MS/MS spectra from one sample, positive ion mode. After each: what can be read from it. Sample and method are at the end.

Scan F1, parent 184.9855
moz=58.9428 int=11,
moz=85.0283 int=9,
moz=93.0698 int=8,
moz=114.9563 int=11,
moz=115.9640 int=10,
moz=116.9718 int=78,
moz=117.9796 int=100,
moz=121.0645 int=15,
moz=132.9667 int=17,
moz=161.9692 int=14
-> Likely inorganic or metal-containing ion. (p = 0.80). tR 3.7 min.

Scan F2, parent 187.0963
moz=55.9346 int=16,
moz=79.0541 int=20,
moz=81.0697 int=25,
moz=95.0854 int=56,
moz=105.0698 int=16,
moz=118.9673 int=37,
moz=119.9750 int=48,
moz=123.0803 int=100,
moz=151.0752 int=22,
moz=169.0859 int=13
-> C9H15O4+; most likely C9H14O4 as [M+H]+. No structure assigned. (p = 0.79). tR 3.3 min.
Assigned peaks: m/z 79.0541 C6H7+ loss of C3H8O4 | m/z 81.0697 C6H9+ loss of C3H6O4 | m/z 95.0854 C7H11+ loss of C2H4O4 | m/z 105.0698 C8H9+ loss of CH6O4 | m/z 123.0803 C8H11O+ loss of CH2O2 + H2O | m/z 151.0752 C9H11O2+ loss of 2 H2O | m/z 169.0859 C9H13O3+ loss of H2O

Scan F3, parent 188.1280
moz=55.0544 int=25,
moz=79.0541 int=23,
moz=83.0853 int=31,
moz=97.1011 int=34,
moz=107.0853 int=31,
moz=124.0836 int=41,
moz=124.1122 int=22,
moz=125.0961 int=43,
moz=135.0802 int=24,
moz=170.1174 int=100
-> [M+H]+ of C9H17NO3; best candidate, uncertain: 9-amino-9-oxononanoic acid, NC(=O)CCCCCCCC(=O)O. Class: Fatty Acyls. (p = 0.63). tR 3.9 min.
Assigned peaks: m/z 55.0544 C4H7+ loss of C5H11NO3 | m/z 79.0541 C6H7+ loss of C3H11NO3 | m/z 83.0853 C6H11+ loss of C3H7NO3 | m/z 97.1011 C7H13+ loss of C2H5NO3 | m/z 107.0853 C8H11+ loss of CH7NO3 | m/z 124.1122 C8H14N+ loss of CH2O2 + H2O | m/z 125.0961 C8H13O+ loss of CH5NO2 | m/z 135.0802 C9H11O+ loss of 2 H2O + NH3 | m/z 170.1174 C9H16NO2+ loss of H2O
Ranked candidates for C9H17NO3 [M+H]+: 63% 9-amino-9-oxononanoic acid, NC(=O)CCCCCCCC(=O)O | 37% something else

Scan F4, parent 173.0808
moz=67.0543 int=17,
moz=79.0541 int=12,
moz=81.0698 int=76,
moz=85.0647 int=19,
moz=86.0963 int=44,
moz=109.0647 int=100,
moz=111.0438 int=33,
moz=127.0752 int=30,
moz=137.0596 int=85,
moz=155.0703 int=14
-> Precursor loses H2O to 155.0703, 2 H2O to 137.0596, CH2O2 to 127.0752, CH2O2 + H2O to 109.0647. Small ions: 155.0703 C8H11O3+, 127.0752 C7H11O2+, 111.0438 C6H7O2+, 109.0647 C7H9O+, 85.0647 C5H9O+, 81.0698 C6H9+, 79.0541 C6H7+, 67.0543 C5H7+. Formula: undetermined. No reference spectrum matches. tR 3.3 min.

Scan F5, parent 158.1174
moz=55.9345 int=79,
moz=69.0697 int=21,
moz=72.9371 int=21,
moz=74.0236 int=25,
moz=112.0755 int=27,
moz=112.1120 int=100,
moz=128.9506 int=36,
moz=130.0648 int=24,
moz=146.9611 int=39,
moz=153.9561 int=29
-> C8H16NO2+; most likely C8H15NO2 as [M+H]+. No structure assigned. tR 3.3 min.

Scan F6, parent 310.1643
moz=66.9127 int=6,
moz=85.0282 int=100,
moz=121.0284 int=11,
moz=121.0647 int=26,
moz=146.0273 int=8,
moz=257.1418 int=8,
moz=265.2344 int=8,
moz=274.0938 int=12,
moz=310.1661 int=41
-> Ion formula probably C16H24NO5+. (p = 0.88). tR 3.5 min.
Assigned peaks: m/z 85.0282 C4H5O2+ | m/z 121.0284 C7H5O2+ loss of C9H19NO3 | m/z 121.0647 C8H9O+ loss of C8H15NO4 | m/z 310.1661 C16H24NO5+ (precursor)

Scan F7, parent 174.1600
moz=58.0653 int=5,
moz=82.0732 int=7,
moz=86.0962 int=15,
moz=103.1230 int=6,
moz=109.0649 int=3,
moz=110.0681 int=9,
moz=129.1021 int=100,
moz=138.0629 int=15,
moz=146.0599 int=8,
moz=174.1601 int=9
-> Ion formula probably C8H20N3O+. (p = 0.74). tR 3.3 min.
Assigned peaks: m/z 58.0653 C3H8N+ loss of C5H12N2O | m/z 86.0962 C5H12N+ loss of C3H8N2O | m/z 103.1230 C5H15N2+ loss of C3H5NO | m/z 129.1021 C6H13N2O+ loss of C2H7N | m/z 174.1601 C8H20N3O+ (precursor)

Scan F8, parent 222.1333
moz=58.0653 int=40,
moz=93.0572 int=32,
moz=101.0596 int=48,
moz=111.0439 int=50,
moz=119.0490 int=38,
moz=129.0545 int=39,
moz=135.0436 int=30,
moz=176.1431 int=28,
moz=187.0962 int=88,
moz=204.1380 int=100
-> Composition C9H20NO5+; not identified further. (p = 0.99). tR 3.8 min.
Assigned peaks: m/z 101.0596 C5H9O2+ loss of C4H11NO3 | m/z 111.0439 C6H7O2+ loss of C3H13NO3 | m/z 119.0490 C8H7O+ loss of CH13NO4 | m/z 129.0545 C6H9O3+ loss of C3H11NO2 | m/z 187.0962 C9H15O4+ loss of H2O + NH3

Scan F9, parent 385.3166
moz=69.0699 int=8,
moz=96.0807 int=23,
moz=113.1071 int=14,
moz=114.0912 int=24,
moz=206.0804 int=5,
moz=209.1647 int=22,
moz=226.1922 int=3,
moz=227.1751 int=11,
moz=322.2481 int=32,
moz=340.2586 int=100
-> Precursor loses C2H7N to 340.2586. Candidate ion formulas, none certain: C20H41N4O3+ (91% of fragment height). Top candidate: [M+H]+ of C20H40N4O3. Assuming C20H41N4O3+: assigned ions: 340.2586 C18H34N3O3+, 322.2481 C18H32N3O2+, 227.1751 C12H23N2O2+, 209.1647 C12H21N2O+, 206.0804 C11H12NO3+, 114.0912 C6H12NO+, 113.1071 C6H13N2+, 96.0807 C6H10N+, 69.0699 C5H9+. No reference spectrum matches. tR 3.8 min.

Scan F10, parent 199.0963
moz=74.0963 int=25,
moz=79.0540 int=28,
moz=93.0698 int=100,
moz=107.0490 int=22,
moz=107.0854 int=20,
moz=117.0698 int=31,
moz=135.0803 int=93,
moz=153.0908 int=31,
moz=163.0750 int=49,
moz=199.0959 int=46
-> C10H15O4+; most likely C10H14O4 as [M+H]+. No structure assigned. (p = 0.84). tR 3.2 min.
Assigned peaks: m/z 79.0540 C6H7+ loss of C4H8O4 | m/z 93.0698 C7H9+ loss of C3H6O4 | m/z 107.0490 C7H7O+ loss of C3H8O3 | m/z 107.0854 C8H11+ loss of C2H4O4 | m/z 117.0698 C9H9+ loss of CH6O4 | m/z 135.0803 C9H11O+ loss of CH2O2 + H2O | m/z 153.0908 C9H13O2+ loss of CH2O2 | m/z 163.0750 C10H11O2+ loss of 2 H2O | m/z 199.0959 C10H15O4+ (precursor)

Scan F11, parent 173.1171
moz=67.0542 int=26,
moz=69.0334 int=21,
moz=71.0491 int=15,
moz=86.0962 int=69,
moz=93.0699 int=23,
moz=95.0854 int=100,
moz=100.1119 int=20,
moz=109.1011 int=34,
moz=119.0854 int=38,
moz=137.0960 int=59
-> Precursor loses 2 H2O to 137.0960, 3 H2O to 119.0854, CH2O2 + H2O to 109.1011. Small ions: 109.1011 C8H13+, 100.1119 C6H14N+, 95.0854 C7H11+, 71.0491 C4H7O+, 69.0334 C4H5O+, 67.0542 C5H7+. Formula: undetermined. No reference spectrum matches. tR 3.6 min.

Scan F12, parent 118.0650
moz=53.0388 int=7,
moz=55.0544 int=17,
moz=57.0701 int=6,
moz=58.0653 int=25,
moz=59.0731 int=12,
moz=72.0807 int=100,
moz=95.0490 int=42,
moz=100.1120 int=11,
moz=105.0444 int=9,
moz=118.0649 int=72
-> Composition C8H8N+; not identified further. tR 3.9 min.

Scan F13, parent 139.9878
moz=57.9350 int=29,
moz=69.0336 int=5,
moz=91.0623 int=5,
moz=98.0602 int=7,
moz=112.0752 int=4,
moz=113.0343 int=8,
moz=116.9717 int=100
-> Likely inorganic or metal-containing ion. This scan alone may not settle the call. (p = 0.78). tR 3.9 min.

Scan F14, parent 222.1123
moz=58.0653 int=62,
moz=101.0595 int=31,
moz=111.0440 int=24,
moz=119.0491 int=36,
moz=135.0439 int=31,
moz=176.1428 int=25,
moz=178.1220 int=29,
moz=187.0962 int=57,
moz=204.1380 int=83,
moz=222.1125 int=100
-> Ion formula probably C12H16NO3+. (p = 0.82). tR 3.8 min.
Assigned peaks: m/z 58.0653 C3H8N+ loss of C9H8O3 | m/z 101.0595 C5H9O2+ loss of C7H7NO | m/z 111.0440 C6H7O2+ loss of C6H9NO | m/z 119.0491 C8H7O+ loss of C4H9NO2 | m/z 135.0439 C8H7O2+ loss of C4H9NO | m/z 178.1220 C11H16NO+ loss of CO2 | m/z 222.1125 C12H16NO3+ (precursor)

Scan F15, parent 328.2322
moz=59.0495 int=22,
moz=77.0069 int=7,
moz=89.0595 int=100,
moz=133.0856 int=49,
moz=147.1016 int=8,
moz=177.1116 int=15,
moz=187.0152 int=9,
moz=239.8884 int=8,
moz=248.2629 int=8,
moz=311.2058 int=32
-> [M+NH4]+ of C14H30O7; best candidate, uncertain: COCCOCCOCCOCCOCCOCCOC. (p = 0.58). tR 4.1 min.
Assigned peaks: m/z 59.0495 C3H7O+ | m/z 89.0595 C4H9O2+ | m/z 133.0856 C6H13O3+ loss of C8H21NO4 | m/z 147.1016 C7H15O3+ loss of C7H19NO4 | m/z 177.1116 C8H17O4+ loss of C6H17NO3 | m/z 311.2058 C14H31O7+ loss of NH3
Ranked candidates for C14H30O7 [M+NH4]+: 58% COCCOCCOCCOCCOCCOCCOC | 42% something else

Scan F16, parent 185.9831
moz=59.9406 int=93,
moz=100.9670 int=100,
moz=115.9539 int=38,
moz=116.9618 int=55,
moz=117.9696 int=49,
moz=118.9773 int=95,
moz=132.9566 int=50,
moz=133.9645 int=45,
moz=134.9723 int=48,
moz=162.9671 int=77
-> Likely inorganic or metal-containing ion. (p = 0.80). tR 3.8 min.

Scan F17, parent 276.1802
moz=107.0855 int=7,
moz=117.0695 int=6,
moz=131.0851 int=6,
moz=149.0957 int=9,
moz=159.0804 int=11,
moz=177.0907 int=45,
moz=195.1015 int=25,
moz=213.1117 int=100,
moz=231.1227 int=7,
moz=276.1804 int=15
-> C13H26NO5+; most likely C13H22O5 as [M+NH4]+. No structure assigned. (p = 0.82). tR 3.6 min.
Assigned peaks: m/z 107.0855 C8H11+ loss of C5H15NO5 | m/z 117.0695 C9H9+ loss of C4H17NO5 | m/z 131.0851 C10H11+ loss of C3H15NO5 | m/z 149.0957 C10H13O+ loss of C3H13NO4 | m/z 159.0804 C11H11O+ loss of C2H15NO4 | m/z 177.0907 C11H13O2+ loss of C2H13NO3 | m/z 195.1015 C11H15O3+ loss of C2H11NO2 | m/z 213.1117 C11H17O4+ loss of C2H9NO | m/z 231.1227 C11H19O5+ loss of C2H7N | m/z 276.1804 C13H26NO5+ (precursor)

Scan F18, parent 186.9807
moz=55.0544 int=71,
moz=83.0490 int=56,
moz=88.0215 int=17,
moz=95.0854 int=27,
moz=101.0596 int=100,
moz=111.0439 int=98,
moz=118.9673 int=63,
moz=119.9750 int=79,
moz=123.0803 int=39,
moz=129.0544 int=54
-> Likely inorganic or metal-containing ion. This scan alone may not settle the call. (p = 0.78). tR 3.8 min.

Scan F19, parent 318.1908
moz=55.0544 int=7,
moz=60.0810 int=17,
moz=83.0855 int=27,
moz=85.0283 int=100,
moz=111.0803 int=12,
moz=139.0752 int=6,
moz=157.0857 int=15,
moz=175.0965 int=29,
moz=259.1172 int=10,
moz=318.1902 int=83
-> A weak lead: CAR 8:1;O2, C15H27NO6, [M+H]+. (p = 0.69). tR 3.5 min.
Assigned peaks: m/z 55.0544 C4H7+ | m/z 60.0810 C3H10N+ | m/z 83.0855 C6H11+ | m/z 85.0283 C4H5O2+ | m/z 111.0803 C7H11O+ | m/z 139.0752 C8H11O2+ loss of C7H17NO4 | m/z 157.0857 C8H13O3+ loss of C7H15NO3 | m/z 175.0965 C8H15O4+ loss of C7H13NO2 | m/z 259.1172 C12H19O6+ loss of C3H9N | m/z 318.1902 C15H28NO6+ (precursor)

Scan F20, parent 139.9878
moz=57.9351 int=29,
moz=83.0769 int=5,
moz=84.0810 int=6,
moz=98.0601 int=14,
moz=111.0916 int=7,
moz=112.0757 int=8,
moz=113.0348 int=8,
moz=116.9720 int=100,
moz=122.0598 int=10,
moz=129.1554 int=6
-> Likely inorganic or metal-containing ion. This scan alone may not settle the call. (p = 0.78). tR 3.3 min.

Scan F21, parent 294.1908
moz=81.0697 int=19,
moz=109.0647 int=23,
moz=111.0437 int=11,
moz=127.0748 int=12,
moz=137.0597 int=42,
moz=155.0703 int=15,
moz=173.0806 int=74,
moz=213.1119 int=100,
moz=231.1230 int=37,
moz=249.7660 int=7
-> C13H28NO6+; most likely C13H24O6 as [M+NH4]+. No structure assigned. (p = 0.75). tR 3.7 min.
Assigned peaks: m/z 81.0697 C6H9+ | m/z 109.0647 C7H9O+ loss of C6H19NO5 | m/z 111.0437 C6H7O2+ loss of C7H21NO4 | m/z 127.0748 C7H11O2+ loss of C6H17NO4 | m/z 137.0597 C8H9O2+ loss of C5H19NO4 | m/z 155.0703 C8H11O3+ loss of C5H17NO3 | m/z 213.1119 C11H17O4+ loss of C2H11NO2 | m/z 231.1230 C11H19O5+ loss of C2H9NO

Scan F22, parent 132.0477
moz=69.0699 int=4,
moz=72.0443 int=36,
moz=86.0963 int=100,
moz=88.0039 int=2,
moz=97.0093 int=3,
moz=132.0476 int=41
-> Small ions: 72.0443 C3H6NO+. Formula: undetermined. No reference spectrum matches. tR 4.1 min.

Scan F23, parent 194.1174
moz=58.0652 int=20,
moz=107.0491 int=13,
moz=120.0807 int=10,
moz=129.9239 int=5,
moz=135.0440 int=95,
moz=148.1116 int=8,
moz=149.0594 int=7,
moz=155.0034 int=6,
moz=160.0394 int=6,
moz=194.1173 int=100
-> [M]+ of C11H16NO2; best candidate, uncertain: (4-carboxyphenyl)methyl-trimethylazanium, C[N+](C)(C)Cc1ccc(C(=O)O)cc1. (p = 0.55). tR 3.2 min.
Assigned peaks: m/z 58.0652 C3H8N+ loss of C8H8O2 | m/z 107.0491 C7H7O+ loss of C4H9NO | m/z 120.0807 C8H10N+ loss of C3H6O2 | m/z 135.0440 C8H7O2+ loss of C3H9N | m/z 148.1116 C10H14N+ loss of CH2O2 | m/z 149.0594 C9H9O2+ loss of C2H7N | m/z 194.1173 C11H16NO2+ (precursor)
Ranked candidates for C11H16NO2 [M]+: 55% (4-carboxyphenyl)methyl-trimethylazanium, C[N+](C)(C)Cc1ccc(C(=O)O)cc1 | 6% (3-carboxyphenyl)methyl-trimethylazanium, C[N+](C)(C)Cc1cccc(C(=O)O)c1 | 39% something else

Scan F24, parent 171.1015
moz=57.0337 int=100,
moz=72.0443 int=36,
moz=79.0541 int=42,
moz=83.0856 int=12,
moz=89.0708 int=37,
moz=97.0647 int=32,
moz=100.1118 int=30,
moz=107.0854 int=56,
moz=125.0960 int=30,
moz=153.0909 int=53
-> C9H15O3+; most likely C9H14O3 as [M+H]+. No structure assigned. (p = 0.88). tR 3.6 min.
Assigned peaks: m/z 57.0337 C3H5O+ loss of C6H10O2 | m/z 79.0541 C6H7+ loss of C3H8O3 | m/z 83.0856 C6H11+ loss of C3H4O3 | m/z 97.0647 C6H9O+ loss of C3H6O2 | m/z 107.0854 C8H11+ loss of CH2O2 + H2O | m/z 125.0960 C8H13O+ loss of CH2O2 | m/z 153.0909 C9H13O2+ loss of H2O
Ranked candidates for C9H14O3 [M+H]+: 20% 5-(3-oxopentyl)oxolan-2-one, CCC(=O)CCC1CCC(=O)O1 | 80% something else

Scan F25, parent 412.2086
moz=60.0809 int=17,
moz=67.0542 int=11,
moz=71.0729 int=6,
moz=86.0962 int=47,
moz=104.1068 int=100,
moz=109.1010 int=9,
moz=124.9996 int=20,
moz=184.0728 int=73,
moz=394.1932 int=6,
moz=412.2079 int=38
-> A weak lead: LPC 9:1;O, C17H34NO8P, [M+H]+. (p = 0.76). tR 4.1 min.
Assigned peaks: m/z 60.0809 C3H10N+ | m/z 67.0542 C5H7+ | m/z 86.0962 C5H12N+ | m/z 104.1068 C5H14NO+ | m/z 109.1010 C8H13+ | m/z 124.9996 C2H6O4P+ | m/z 184.0728 C5H15NO4P+ | m/z 412.2079 C17H35NO8P+ (precursor)

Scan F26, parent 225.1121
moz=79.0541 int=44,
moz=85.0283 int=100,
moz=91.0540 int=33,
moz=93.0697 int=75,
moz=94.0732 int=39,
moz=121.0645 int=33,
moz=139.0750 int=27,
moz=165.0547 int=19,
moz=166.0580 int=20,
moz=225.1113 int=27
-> C12H17O4+; most likely C12H16O4 as [M+H]+. No structure assigned. (p = 0.71). tR 3.8 min.
Assigned peaks: m/z 79.0541 C6H7+ loss of C6H10O4 | m/z 85.0283 C4H5O2+ loss of C8H12O2 | m/z 91.0540 C7H7+ loss of C5H10O4 | m/z 93.0697 C7H9+ loss of C5H8O4 | m/z 121.0645 C8H9O+ loss of C4H8O3 | m/z 139.0750 C8H11O2+ loss of C4H6O2 | m/z 165.0547 C9H9O3+ loss of C3H8O | m/z 225.1113 C12H17O4+ (precursor)

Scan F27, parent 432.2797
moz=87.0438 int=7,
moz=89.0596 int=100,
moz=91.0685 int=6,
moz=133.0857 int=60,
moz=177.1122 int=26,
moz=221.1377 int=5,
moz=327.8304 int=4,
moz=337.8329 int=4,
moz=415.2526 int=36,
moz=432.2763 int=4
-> Likely Nonaethylene glycol, OCCOCCOCCOCCOCCOCCOCCOCCOCCO (C18H38O10, [M+NH4]+). Class: Organooxygen compounds. (p = 0.88). tR 4.0 min.
Assigned peaks: m/z 87.0438 C4H7O2+ | m/z 89.0596 C4H9O2+ (piece *CCOCCO) | m/z 133.0857 C6H13O3+ (piece *CCOCCOCCO) | m/z 177.1122 C8H17O4+ (piece *CCOCCOCCOCCO) | m/z 221.1377 C10H21O5+ (piece *CCOCCOCCOCCOCCO) | m/z 415.2526 C18H39O10+ loss of NH3 | m/z 432.2763 C18H42NO10+ (precursor)
Ranked candidates for C18H38O10 [M+NH4]+: 88% Nonaethylene glycol, OCCOCCOCCOCCOCCOCCOCCOCCOCCO | 12% something else

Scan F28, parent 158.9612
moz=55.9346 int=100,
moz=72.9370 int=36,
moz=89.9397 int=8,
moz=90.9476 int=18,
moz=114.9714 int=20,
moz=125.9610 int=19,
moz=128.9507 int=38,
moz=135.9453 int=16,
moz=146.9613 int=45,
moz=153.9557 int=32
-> Likely inorganic or metal-containing ion. (p = 0.80). tR 3.6 min.

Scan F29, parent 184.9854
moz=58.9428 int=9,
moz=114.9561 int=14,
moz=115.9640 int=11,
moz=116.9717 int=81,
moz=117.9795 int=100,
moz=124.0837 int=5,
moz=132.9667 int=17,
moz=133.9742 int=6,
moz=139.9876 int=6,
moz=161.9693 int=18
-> Likely inorganic or metal-containing ion. (p = 0.80). tR 4.1 min.

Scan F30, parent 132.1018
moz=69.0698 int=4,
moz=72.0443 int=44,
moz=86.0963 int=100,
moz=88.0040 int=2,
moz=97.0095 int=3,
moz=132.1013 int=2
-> Tentatively Leucine, CC(C)CC(N)C(=O)O or a related isomer (C6H13NO2, [M+H]+). Class: Carboxylic acids and derivatives. (p = 0.68). tR 4.0 min.
Assigned peaks: m/z 72.0443 C3H6NO+ loss of C3H8O | m/z 86.0963 C5H12N+ loss of CH2O2 | m/z 132.1013 C6H14NO2+ (precursor)
Ranked candidates for C6H13NO2 [M+H]+: 68% Leucine, CC(C)CC(N)C(=O)O | 4% Isoleucine, CCC(C)C(N)C(=O)O | 28% something else

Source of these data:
Source: Mus musculus
Mass spectrometer: Q Exactive
Genotype: Baat knockout
Extract: 70% methanol
Material: blood serum
Data set: BAAT knockout mouse metabolome
